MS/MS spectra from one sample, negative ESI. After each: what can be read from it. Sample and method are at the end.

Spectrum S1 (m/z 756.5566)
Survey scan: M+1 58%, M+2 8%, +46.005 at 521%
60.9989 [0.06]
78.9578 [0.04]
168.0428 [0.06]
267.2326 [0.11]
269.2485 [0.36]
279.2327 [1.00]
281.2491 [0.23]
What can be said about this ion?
The ion is C42H79NO8P-. It comes off at 10.1 min.

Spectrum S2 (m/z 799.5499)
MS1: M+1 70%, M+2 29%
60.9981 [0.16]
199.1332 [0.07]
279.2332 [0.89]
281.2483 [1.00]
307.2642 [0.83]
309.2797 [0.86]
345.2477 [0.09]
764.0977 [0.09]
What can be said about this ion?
The ion is C44H80O10P-. It comes off at 9.5 min.

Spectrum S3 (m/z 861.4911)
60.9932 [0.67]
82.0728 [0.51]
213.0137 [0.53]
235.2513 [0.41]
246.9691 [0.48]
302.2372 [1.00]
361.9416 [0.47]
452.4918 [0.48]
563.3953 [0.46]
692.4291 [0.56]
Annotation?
Best ion formula, uncertain: C45H75NaO12P-. This ion alone may not settle the call. The spectrum may be mixed. It comes off at 7.9 min.

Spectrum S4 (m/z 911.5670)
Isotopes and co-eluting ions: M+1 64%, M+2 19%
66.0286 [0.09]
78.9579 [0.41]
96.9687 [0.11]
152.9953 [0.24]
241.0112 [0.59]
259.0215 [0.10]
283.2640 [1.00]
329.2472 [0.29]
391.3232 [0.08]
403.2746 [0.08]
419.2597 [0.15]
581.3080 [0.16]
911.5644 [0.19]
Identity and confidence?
The ion is C49H84O13P-. This scan alone may not settle the call. It comes off at 10.1 min.

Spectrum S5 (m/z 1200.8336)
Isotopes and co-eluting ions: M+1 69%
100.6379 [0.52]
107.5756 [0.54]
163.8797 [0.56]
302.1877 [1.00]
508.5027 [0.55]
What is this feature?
Tentatively CC=CCC(C)C(O)C1C(=O)NC(CC)C(=O)N(C)CC(=O)N(C)C(C(C)CC)C(=O)NC(C(C)C)C(=O)N(C)C(CC(C)C)C(=O)NC(C)C(=O)NC(C)C(=O)N(C)C(CC(C)C)C(=O)N(C)C(CC(C)C)C(=O)N(C)C(C(C)C)C(=O)N1C or a related isomer (C62H111N11O12, [M-H]-). Some main peaks are unassigned, so the spectrum may be mixed. It comes off at 8.4 min.

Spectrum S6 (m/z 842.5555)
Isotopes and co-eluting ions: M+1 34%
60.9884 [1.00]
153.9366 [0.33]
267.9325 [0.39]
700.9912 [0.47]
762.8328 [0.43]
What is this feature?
Best ion formula, uncertain: C45H81NO11P-. Some main peaks are unassigned, so the spectrum may be mixed. It comes off at 7.8 min.

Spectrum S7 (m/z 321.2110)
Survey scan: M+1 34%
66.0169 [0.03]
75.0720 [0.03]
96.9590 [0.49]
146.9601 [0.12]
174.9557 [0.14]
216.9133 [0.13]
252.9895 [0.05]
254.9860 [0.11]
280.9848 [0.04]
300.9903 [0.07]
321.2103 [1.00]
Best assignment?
Likely formula C16H34O4S ([M-H]-, ion C16H33O4S-). It comes off at 6.0 min.

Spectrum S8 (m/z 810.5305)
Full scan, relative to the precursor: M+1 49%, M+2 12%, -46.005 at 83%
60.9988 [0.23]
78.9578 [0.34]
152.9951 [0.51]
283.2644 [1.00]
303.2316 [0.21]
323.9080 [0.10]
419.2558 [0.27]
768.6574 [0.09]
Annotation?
The ion is C44H77NO10P-. It comes off at 10.1 min.

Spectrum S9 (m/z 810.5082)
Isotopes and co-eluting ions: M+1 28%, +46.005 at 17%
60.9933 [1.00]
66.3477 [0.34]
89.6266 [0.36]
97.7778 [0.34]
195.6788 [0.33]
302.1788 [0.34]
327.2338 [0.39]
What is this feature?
Best ion formula, uncertain: C47H73NO8P-. It comes off at 8.6 min.

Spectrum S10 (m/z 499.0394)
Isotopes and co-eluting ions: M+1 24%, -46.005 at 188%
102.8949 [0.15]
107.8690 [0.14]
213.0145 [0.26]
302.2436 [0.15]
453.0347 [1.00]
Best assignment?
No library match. Tentative formulas, best first: C24H20BrO7- (score 0.09, explains 57%). Neutral losses: CH2O2 to 453.0347. It comes off at 7.1 min.

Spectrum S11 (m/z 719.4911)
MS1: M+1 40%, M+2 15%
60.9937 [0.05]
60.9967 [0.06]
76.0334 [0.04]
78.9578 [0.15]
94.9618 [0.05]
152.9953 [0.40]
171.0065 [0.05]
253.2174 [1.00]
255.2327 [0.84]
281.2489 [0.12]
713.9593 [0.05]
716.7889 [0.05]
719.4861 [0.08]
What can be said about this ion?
Best ion formula, uncertain: C38H72O10P-. It comes off at 9.1 min.

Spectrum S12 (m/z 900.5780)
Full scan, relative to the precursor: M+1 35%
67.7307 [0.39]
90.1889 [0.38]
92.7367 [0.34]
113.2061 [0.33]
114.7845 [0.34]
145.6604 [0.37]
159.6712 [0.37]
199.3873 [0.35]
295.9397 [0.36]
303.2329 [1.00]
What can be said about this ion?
Best ion formula, uncertain: C51H83NO10P-. This scan alone may not settle the call. Some main peaks are unassigned, so the spectrum may be mixed. It comes off at 9.1 min.

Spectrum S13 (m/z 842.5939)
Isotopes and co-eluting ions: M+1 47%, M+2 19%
61.0017 [0.25]
146.8211 [0.13]
224.0695 [0.14] "C7H15NO5P-"
269.2485 [0.42] "C17H33O2-"
279.2324 [0.36]
305.2495 [1.00] "C20H33O2-"
624.7249 [0.11]
698.9207 [0.14]
704.9724 [0.17]
840.7462 [0.12]
Identity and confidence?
Best ion formula, uncertain: C46H85NO10P-. It comes off at 10.3 min.

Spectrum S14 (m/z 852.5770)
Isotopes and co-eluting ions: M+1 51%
61.0027 [0.17]
61.0059 [0.13]
281.2485 [0.77] "C18H33O2-"
302.1906 [0.46] "C15H29NO3P-"
303.2329 [1.00] "C20H31O2-"
329.2517 [0.11]
387.9859 [0.10]
437.9375 [0.11]
506.3262 [0.14] "C25H49NO7P-"
711.1515 [0.14]
Annotation?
Best ion formula, uncertain: C47H83NO10P-. Estimated probability 0.77. It comes off at 9.7 min.

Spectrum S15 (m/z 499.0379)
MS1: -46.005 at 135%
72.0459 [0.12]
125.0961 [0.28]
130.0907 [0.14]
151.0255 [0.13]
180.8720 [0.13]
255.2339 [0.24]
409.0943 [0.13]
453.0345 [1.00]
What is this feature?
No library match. Formula: undetermined. Neutral losses: CH2O2 to 453.0345. Fragments with one fitting formula: 72.0459 C3H6NO-. It comes off at 5.5 min.

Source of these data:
Source: Mus musculus
Mass spectrometer: Thermo Q Exactive HF-X Orbitrap
Preparation in this study: Flash-frozen liver crushed, extracted with water/methanol/MTBE with EquiSplash internal standard, reconstituted in IPA; RP C18 BEH LC, positive/negative switching, top 5 DDA on Q Exactive.
Run details: strain: C57BL/6J; extract: water/methanol/MTBE liquid-liquid partition; material: liver; method: reversed phase C18 lipidomics, positive/negative switching; genotype: p53 K316P mutant
Data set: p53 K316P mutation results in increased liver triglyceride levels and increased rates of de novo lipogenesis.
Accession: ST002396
